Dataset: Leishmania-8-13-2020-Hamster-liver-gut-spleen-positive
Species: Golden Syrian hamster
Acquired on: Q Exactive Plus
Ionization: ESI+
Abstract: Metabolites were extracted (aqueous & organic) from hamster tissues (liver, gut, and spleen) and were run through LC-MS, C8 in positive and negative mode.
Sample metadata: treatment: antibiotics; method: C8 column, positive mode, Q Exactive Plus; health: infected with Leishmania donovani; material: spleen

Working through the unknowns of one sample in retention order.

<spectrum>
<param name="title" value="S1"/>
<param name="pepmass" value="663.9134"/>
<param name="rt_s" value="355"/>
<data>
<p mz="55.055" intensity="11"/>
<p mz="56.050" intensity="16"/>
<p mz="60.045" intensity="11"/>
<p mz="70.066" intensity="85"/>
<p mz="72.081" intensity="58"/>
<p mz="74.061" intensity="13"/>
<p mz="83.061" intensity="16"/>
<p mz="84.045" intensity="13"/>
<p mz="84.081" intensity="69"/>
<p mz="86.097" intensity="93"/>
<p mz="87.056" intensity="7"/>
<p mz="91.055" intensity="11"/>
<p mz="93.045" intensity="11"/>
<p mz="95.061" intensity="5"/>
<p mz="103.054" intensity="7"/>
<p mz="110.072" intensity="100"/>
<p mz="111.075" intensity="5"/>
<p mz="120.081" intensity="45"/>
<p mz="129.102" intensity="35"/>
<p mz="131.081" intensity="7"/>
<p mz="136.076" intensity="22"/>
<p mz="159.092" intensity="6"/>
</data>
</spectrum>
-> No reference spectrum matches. No formula scored well. Low-mass fragments fit 159.092 C10H11N2+, 131.081 C5H11N2O2+, 120.081 C8H10N+, 110.072 C5H8N3+, 103.054 C8H7+, 95.061 C5H7N2+, 93.045 C5H5N2+, 91.055 C7H7+, 87.056 C3H7N2O+, 86.097 C5H12N+, 84.081 C5H10N+, 84.045 C4H6NO+, 83.061 C4H7N2+, 74.061 C3H8NO+, 72.081 C4H10N+, 70.066 C4H8N+, 60.045 C2H6NO+, 56.050 C3H6N+, 55.055 C4H7+. Commonly read as 120.081 (phenylalanine immonium), 110.072 (histidine immonium), 86.097 (leucine or isoleucine immonium), though other structures fit.

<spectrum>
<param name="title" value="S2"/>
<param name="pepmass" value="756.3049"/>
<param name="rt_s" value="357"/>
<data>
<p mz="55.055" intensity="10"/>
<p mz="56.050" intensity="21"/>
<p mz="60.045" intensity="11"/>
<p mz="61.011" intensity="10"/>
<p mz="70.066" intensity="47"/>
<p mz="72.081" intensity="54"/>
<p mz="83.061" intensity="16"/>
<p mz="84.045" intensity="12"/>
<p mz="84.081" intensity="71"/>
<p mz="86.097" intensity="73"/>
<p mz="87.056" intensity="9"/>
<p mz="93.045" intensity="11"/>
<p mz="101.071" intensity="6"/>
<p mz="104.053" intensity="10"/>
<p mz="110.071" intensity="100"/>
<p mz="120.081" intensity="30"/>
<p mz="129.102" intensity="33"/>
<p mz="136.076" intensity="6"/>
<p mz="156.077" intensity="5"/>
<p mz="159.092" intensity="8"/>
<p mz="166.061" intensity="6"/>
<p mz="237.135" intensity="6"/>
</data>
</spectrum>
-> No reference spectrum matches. No formula scored well. Low-mass fragments fit 159.092 C10H11N2+, 156.077 C6H10N3O2+, 120.081 C8H10N+, 110.071 C5H8N3+, 101.071 C4H9N2O+, 93.045 C5H5N2+, 87.056 C3H7N2O+, 86.097 C5H12N+, 84.081 C5H10N+, 84.045 C4H6NO+, 83.061 C4H7N2+, 72.081 C4H10N+, 70.066 C4H8N+, 60.045 C2H6NO+, 56.050 C3H6N+, 55.055 C4H7+. Commonly read as 120.081 (phenylalanine immonium), 110.071 (histidine immonium), 86.097 (leucine or isoleucine immonium), though other structures fit.

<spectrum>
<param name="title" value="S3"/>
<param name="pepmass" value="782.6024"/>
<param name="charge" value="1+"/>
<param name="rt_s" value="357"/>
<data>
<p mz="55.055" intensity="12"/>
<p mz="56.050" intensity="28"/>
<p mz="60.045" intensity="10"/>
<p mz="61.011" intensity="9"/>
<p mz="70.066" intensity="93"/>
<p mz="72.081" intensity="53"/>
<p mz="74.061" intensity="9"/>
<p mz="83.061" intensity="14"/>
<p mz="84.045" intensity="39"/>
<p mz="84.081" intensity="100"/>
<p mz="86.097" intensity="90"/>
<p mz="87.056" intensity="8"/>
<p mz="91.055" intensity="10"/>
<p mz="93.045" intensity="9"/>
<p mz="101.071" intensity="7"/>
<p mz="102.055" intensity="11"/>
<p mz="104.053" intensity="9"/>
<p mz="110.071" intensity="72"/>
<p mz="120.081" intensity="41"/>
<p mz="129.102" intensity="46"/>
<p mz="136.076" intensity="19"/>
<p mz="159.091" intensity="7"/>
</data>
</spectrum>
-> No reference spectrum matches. No formula scored well. Low-mass fragments fit 159.091 C10H11N2+, 120.081 C8H10N+, 110.071 C5H8N3+, 102.055 C4H8NO2+, 101.071 C4H9N2O+, 93.045 C5H5N2+, 91.055 C7H7+, 87.056 C3H7N2O+, 86.097 C5H12N+, 84.081 C5H10N+, 84.045 C4H6NO+, 83.061 C4H7N2+, 74.061 C3H8NO+, 72.081 C4H10N+, 70.066 C4H8N+, 60.045 C2H6NO+, 56.050 C3H6N+, 55.055 C4H7+. Commonly read as 120.081 (phenylalanine immonium), 110.071 (histidine immonium), 84.081 (lysine or pipecolate immonium), though other structures fit.

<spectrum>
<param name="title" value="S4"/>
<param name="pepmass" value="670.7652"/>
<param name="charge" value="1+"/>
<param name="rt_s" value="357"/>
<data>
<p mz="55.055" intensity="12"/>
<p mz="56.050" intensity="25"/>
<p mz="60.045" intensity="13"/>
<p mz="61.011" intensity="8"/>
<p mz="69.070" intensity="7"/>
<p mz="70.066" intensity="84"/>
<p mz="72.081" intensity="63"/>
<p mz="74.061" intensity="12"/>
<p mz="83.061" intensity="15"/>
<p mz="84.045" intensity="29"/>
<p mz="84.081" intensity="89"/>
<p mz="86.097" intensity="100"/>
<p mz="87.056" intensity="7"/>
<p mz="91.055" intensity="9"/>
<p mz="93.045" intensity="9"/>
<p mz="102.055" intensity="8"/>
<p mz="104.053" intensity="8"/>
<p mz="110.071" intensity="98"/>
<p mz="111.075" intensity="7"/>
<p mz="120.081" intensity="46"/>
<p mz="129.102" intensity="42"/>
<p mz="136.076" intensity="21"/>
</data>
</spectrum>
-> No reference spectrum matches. No formula scored well. Low-mass fragments fit 120.081 C8H10N+, 110.071 C5H8N3+, 102.055 C4H8NO2+, 93.045 C5H5N2+, 91.055 C7H7+, 87.056 C3H7N2O+, 86.097 C5H12N+, 84.081 C5H10N+, 84.045 C4H6NO+, 83.061 C4H7N2+, 74.061 C3H8NO+, 72.081 C4H10N+, 70.066 C4H8N+, 69.070 C5H9+, 60.045 C2H6NO+, 56.050 C3H6N+, 55.055 C4H7+. Commonly read as 120.081 (phenylalanine immonium), 110.071 (histidine immonium), 86.097 (leucine or isoleucine immonium), though other structures fit.

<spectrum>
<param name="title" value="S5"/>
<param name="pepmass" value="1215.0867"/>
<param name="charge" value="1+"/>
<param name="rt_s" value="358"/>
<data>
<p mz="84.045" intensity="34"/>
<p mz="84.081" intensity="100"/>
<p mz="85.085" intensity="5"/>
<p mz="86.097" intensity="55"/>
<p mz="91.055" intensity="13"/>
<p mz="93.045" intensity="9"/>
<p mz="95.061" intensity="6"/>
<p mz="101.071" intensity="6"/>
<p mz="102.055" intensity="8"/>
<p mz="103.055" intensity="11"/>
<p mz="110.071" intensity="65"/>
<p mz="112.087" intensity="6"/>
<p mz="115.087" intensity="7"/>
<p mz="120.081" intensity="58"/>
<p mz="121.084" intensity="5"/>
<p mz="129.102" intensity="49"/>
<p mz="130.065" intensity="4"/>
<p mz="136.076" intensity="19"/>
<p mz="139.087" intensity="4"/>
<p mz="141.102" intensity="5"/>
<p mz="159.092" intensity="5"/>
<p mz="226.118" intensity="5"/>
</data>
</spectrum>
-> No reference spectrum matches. No formula scored well. Low-mass fragments fit 159.092 C10H11N2+, 120.081 C8H10N+, 115.087 C5H11N2O+, 110.071 C5H8N3+, 103.055 C8H7+, 102.055 C4H8NO2+, 101.071 C4H9N2O+, 95.061 C5H7N2+, 93.045 C5H5N2+, 91.055 C7H7+, 86.097 C5H12N+, 84.081 C5H10N+, 84.045 C4H6NO+. Commonly read as 120.081 (phenylalanine immonium), 110.071 (histidine immonium), 86.097 (leucine or isoleucine immonium), though other structures fit.

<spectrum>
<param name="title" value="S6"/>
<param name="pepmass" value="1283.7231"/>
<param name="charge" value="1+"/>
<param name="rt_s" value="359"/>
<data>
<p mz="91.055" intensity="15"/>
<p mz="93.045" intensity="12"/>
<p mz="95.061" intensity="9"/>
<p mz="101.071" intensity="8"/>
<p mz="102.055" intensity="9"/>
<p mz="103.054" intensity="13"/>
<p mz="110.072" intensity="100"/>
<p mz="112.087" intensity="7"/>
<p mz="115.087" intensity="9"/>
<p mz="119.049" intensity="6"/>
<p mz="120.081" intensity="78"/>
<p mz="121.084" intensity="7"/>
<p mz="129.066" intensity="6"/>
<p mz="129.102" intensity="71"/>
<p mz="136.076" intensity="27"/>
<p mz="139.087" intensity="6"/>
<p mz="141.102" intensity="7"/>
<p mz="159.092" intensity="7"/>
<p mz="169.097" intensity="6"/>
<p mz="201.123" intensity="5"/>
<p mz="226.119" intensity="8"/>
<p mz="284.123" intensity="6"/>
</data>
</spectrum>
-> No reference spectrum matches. No formula scored well. Low-mass fragments fit 159.092 C10H11N2+, 129.066 C5H9N2O2+, 120.081 C8H10N+, 115.087 C5H11N2O+, 110.072 C5H8N3+, 103.054 C8H7+, 102.055 C4H8NO2+, 101.071 C4H9N2O+, 95.061 C5H7N2+, 93.045 C5H5N2+, 91.055 C7H7+. Commonly read as 120.081 (phenylalanine immonium), 110.072 (histidine immonium), 91.055 (benzyl or tropylium), though other structures fit.

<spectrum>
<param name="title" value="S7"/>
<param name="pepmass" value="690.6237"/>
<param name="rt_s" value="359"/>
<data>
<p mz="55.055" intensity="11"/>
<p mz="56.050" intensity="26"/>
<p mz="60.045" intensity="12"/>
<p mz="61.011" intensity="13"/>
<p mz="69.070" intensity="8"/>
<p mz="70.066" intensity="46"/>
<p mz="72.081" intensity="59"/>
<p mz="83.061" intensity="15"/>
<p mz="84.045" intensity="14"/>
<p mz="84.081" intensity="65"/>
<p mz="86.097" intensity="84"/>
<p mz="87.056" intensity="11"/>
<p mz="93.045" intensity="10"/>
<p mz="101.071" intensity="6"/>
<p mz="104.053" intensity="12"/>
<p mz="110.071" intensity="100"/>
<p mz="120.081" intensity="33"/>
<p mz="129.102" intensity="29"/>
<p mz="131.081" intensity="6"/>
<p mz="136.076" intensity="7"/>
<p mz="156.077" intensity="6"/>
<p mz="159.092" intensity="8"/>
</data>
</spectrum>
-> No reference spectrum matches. No formula scored well. Low-mass fragments fit 159.092 C10H11N2+, 156.077 C6H10N3O2+, 131.081 C5H11N2O2+, 120.081 C8H10N+, 110.071 C5H8N3+, 101.071 C4H9N2O+, 93.045 C5H5N2+, 87.056 C3H7N2O+, 86.097 C5H12N+, 84.081 C5H10N+, 84.045 C4H6NO+, 83.061 C4H7N2+, 72.081 C4H10N+, 70.066 C4H8N+, 69.070 C5H9+, 60.045 C2H6NO+, 56.050 C3H6N+, 55.055 C4H7+. Commonly read as 120.081 (phenylalanine immonium), 110.071 (histidine immonium), 86.097 (leucine or isoleucine immonium), though other structures fit.

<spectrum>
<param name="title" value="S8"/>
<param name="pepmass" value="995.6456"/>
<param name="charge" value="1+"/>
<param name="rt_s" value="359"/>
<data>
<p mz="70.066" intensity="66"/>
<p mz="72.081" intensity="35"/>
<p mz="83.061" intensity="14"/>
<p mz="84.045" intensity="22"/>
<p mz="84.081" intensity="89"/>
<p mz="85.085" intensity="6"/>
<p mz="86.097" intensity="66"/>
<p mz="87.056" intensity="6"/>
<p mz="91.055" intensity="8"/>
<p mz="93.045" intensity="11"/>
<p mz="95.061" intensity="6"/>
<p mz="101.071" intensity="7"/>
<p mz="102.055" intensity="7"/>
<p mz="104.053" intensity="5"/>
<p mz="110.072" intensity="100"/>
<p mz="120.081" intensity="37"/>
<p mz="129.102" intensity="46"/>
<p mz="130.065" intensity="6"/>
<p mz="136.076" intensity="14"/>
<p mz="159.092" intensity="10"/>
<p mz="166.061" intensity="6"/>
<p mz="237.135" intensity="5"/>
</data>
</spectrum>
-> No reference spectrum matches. No formula scored well. Low-mass fragments fit 159.092 C10H11N2+, 130.065 C9H8N+, 120.081 C8H10N+, 110.072 C5H8N3+, 102.055 C4H8NO2+, 101.071 C4H9N2O+, 95.061 C5H7N2+, 93.045 C5H5N2+, 91.055 C7H7+, 87.056 C3H7N2O+, 86.097 C5H12N+, 84.081 C5H10N+, 84.045 C4H6NO+, 83.061 C4H7N2+, 72.081 C4H10N+, 70.066 C4H8N+. Commonly read as 120.081 (phenylalanine immonium), 110.072 (histidine immonium), 86.097 (leucine or isoleucine immonium), though other structures fit.

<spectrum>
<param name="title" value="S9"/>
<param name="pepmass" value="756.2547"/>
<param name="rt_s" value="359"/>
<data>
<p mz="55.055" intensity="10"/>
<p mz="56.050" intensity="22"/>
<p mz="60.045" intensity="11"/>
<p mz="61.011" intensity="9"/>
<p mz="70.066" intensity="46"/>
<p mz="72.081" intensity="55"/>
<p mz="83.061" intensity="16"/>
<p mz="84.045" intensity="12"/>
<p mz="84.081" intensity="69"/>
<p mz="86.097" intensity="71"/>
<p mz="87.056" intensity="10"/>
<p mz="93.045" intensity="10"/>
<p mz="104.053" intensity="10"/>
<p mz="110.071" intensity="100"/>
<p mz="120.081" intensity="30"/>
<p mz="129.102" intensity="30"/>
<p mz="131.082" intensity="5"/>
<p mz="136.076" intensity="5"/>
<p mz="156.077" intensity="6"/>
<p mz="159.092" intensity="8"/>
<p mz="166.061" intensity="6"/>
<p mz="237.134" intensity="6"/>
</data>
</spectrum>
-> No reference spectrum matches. No formula scored well. Low-mass fragments fit 159.092 C10H11N2+, 156.077 C6H10N3O2+, 131.082 C5H11N2O2+, 120.081 C8H10N+, 110.071 C5H8N3+, 93.045 C5H5N2+, 87.056 C3H7N2O+, 86.097 C5H12N+, 84.081 C5H10N+, 84.045 C4H6NO+, 83.061 C4H7N2+, 72.081 C4H10N+, 70.066 C4H8N+, 60.045 C2H6NO+, 56.050 C3H6N+, 55.055 C4H7+. Commonly read as 120.081 (phenylalanine immonium), 110.071 (histidine immonium), 86.097 (leucine or isoleucine immonium), though other structures fit.

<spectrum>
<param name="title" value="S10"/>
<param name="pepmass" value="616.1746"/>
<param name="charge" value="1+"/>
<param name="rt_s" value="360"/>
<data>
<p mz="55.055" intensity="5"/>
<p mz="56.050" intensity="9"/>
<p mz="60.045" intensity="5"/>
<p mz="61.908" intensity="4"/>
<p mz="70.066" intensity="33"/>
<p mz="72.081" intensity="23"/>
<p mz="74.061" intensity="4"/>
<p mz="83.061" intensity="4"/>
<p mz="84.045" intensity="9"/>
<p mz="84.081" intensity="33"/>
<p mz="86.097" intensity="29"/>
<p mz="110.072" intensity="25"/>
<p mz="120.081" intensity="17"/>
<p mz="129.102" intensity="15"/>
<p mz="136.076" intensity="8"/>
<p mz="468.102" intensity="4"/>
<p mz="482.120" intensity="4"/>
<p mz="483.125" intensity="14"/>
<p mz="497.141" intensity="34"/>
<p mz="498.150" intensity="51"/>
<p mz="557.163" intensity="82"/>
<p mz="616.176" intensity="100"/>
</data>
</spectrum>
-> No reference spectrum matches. No formula scored well. Low-mass fragments fit 120.081 C8H10N+, 110.072 C5H8N3+, 86.097 C5H12N+, 84.081 C5H10N+, 84.045 C4H6NO+, 74.061 C3H8NO+, 72.081 C4H10N+, 70.066 C4H8N+, 60.045 C2H6NO+, 56.050 C3H6N+, 55.055 C4H7+. Commonly read as 120.081 (phenylalanine immonium), 110.072 (histidine immonium), 86.097 (leucine or isoleucine immonium), though other structures fit.

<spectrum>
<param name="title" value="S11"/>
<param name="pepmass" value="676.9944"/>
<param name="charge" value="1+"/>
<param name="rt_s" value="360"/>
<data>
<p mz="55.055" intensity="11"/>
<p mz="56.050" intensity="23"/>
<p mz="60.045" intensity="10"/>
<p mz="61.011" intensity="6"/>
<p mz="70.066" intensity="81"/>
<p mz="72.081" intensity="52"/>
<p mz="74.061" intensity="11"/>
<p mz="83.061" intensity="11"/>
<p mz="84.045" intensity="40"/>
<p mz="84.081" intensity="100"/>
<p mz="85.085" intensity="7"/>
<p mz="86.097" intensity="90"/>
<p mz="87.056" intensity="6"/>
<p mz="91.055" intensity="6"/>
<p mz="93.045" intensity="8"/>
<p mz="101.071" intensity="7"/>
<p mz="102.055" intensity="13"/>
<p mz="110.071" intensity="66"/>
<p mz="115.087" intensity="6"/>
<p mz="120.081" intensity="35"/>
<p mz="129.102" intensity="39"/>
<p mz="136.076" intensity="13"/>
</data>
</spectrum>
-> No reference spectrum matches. No formula scored well. Low-mass fragments fit 120.081 C8H10N+, 115.087 C5H11N2O+, 110.071 C5H8N3+, 102.055 C4H8NO2+, 101.071 C4H9N2O+, 93.045 C5H5N2+, 91.055 C7H7+, 87.056 C3H7N2O+, 86.097 C5H12N+, 84.081 C5H10N+, 84.045 C4H6NO+, 83.061 C4H7N2+, 74.061 C3H8NO+, 72.081 C4H10N+, 70.066 C4H8N+, 60.045 C2H6NO+, 56.050 C3H6N+, 55.055 C4H7+. Commonly read as 120.081 (phenylalanine immonium), 110.071 (histidine immonium), 86.097 (leucine or isoleucine immonium), though other structures fit.

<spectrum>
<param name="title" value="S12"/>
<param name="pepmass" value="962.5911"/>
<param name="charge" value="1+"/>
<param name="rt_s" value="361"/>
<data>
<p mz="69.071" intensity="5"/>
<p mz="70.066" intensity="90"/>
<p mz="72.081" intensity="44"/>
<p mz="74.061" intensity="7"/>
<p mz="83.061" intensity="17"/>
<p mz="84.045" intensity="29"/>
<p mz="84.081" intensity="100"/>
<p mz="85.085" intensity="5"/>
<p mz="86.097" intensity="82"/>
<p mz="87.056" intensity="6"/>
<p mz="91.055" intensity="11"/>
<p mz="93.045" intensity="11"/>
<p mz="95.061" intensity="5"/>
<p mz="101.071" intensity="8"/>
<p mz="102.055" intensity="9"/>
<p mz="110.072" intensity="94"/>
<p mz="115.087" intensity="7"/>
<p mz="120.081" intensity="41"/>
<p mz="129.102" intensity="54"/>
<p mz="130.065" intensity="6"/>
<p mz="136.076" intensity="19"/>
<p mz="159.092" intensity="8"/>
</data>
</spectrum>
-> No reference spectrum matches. No formula scored well. Low-mass fragments fit 159.092 C10H11N2+, 130.065 C9H8N+, 120.081 C8H10N+, 115.087 C5H11N2O+, 110.072 C5H8N3+, 102.055 C4H8NO2+, 101.071 C4H9N2O+, 93.045 C5H5N2+, 91.055 C7H7+, 87.056 C3H7N2O+, 86.097 C5H12N+, 84.081 C5H10N+, 84.045 C4H6NO+, 83.061 C4H7N2+, 74.061 C3H8NO+, 72.081 C4H10N+, 70.066 C4H8N+. Commonly read as 120.081 (phenylalanine immonium), 110.072 (histidine immonium), 86.097 (leucine or isoleucine immonium), though other structures fit.

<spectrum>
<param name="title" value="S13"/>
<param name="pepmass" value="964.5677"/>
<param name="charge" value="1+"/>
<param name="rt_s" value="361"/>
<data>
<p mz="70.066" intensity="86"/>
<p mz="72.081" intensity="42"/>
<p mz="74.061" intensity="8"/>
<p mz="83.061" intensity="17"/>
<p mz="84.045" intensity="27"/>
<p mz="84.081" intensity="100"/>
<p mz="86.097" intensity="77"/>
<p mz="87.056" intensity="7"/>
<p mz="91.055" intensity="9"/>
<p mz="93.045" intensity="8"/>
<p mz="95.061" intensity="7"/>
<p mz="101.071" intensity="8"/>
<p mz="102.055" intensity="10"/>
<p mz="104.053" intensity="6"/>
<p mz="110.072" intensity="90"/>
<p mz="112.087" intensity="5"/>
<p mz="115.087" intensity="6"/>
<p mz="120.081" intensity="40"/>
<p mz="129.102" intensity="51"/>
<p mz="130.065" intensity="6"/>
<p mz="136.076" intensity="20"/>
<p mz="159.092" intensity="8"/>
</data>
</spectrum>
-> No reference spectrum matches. No formula scored well. Low-mass fragments fit 159.092 C10H11N2+, 130.065 C9H8N+, 120.081 C8H10N+, 115.087 C5H11N2O+, 110.072 C5H8N3+, 102.055 C4H8NO2+, 101.071 C4H9N2O+, 95.061 C5H7N2+, 93.045 C5H5N2+, 91.055 C7H7+, 87.056 C3H7N2O+, 86.097 C5H12N+, 84.081 C5H10N+, 84.045 C4H6NO+, 83.061 C4H7N2+, 74.061 C3H8NO+, 72.081 C4H10N+, 70.066 C4H8N+. Commonly read as 120.081 (phenylalanine immonium), 110.072 (histidine immonium), 86.097 (leucine or isoleucine immonium), though other structures fit.

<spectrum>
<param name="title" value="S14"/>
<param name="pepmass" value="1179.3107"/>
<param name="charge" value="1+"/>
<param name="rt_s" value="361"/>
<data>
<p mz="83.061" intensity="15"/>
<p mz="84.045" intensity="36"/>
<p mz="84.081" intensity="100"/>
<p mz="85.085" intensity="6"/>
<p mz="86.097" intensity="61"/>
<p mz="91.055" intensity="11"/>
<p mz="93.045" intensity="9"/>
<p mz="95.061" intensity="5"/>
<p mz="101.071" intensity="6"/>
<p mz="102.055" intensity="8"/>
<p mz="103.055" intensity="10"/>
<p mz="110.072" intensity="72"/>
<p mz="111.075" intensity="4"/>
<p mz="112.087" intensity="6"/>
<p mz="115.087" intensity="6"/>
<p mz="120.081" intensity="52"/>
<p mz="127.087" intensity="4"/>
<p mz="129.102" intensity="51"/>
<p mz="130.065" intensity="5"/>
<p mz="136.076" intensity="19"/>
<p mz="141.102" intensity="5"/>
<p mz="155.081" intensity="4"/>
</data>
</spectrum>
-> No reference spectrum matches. No formula scored well. Low-mass fragments fit 120.081 C8H10N+, 115.087 C5H11N2O+, 112.087 C5H10N3+, 110.072 C5H8N3+, 103.055 C8H7+, 102.055 C4H8NO2+, 101.071 C4H9N2O+, 95.061 C5H7N2+, 93.045 C5H5N2+, 91.055 C7H7+, 86.097 C5H12N+, 84.081 C5H10N+, 84.045 C4H6NO+, 83.061 C4H7N2+. Commonly read as 120.081 (phenylalanine immonium), 110.072 (histidine immonium), 86.097 (leucine or isoleucine immonium), though other structures fit.

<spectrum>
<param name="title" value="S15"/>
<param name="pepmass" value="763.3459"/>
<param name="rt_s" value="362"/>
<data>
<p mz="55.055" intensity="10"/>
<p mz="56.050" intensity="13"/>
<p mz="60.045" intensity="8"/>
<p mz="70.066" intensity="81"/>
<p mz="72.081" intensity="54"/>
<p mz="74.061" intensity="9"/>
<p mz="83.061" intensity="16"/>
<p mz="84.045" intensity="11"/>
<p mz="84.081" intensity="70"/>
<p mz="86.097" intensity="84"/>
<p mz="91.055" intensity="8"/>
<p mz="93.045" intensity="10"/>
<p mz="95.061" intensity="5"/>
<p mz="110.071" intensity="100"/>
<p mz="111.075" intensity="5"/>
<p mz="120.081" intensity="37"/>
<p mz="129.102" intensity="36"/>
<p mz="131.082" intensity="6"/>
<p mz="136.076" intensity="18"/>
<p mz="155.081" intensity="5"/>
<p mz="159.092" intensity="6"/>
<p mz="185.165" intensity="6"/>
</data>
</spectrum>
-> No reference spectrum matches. No formula scored well. Low-mass fragments fit 159.092 C10H11N2+, 131.082 C5H11N2O2+, 120.081 C8H10N+, 110.071 C5H8N3+, 95.061 C5H7N2+, 93.045 C5H5N2+, 91.055 C7H7+, 86.097 C5H12N+, 84.081 C5H10N+, 84.045 C4H6NO+, 83.061 C4H7N2+, 74.061 C3H8NO+, 72.081 C4H10N+, 70.066 C4H8N+, 60.045 C2H6NO+, 56.050 C3H6N+, 55.055 C4H7+. Commonly read as 120.081 (phenylalanine immonium), 110.071 (histidine immonium), 86.097 (leucine or isoleucine immonium), though other structures fit.
